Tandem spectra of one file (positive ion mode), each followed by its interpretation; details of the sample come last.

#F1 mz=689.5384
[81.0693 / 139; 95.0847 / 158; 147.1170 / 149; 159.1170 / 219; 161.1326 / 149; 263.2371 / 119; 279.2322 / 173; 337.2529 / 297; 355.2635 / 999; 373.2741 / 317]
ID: Low-mass fragments fit 161.1326 C12H17+, 159.1170 C12H15+, 147.1170 C11H15+. Tentative formulas, best first: C42H73O7+ (86% of fragment height). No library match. It comes off at 10.7 min.

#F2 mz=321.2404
[81.0706 / 106 (C6H9+); 93.0705 / 27 (C7H9+); 95.0862 / 127 (C7H11+); 107.0862 / 20 (C8H11+); 109.1017 / 73 (C8H13+); 121.1016 / 26 (C9H13+); 123.1173 / 30 (C9H15+); 135.1173 / 24 (C10H15+); 137.1324 / 18 (C10H17+); 321.2404 / 999 (C18H34NaO3+ (precursor))]
ID: C18H34NaO3+; most likely C18H34O3 as [M+Na]+. No structure assigned. Another ion of the same compound would help confirm this. Confidence 0.81. It comes off at 10.3 min.

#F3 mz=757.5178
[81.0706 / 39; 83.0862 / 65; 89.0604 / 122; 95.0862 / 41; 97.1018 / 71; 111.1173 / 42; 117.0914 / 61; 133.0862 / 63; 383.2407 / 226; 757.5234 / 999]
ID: Low-mass fragments fit 133.0862 C6H13O3+, 117.0914 C6H13O2+, 111.1173 C8H15+, 97.1018 C7H13+, 95.0862 C7H11+, 89.0604 C4H9O2+, 83.0862 C6H11+, 81.0706 C6H9+. Commonly read as 133.0862 (polyethylene glycol unit), 89.0604 (polyethylene glycol unit), though other structures fit. No confident formula. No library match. It comes off at 10.3 min.

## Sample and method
Species: Mus musculus
Mass spectrometer: Q Exactive
Study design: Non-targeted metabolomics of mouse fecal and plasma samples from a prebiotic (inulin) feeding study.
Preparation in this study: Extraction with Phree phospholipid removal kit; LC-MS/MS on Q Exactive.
Material: feces
Extract: Phree phospholipid removal kit
Treatment: inulin prebiotic
Title: Plasma and Fecal Samples
Tags: metabolomics, plasma
Repository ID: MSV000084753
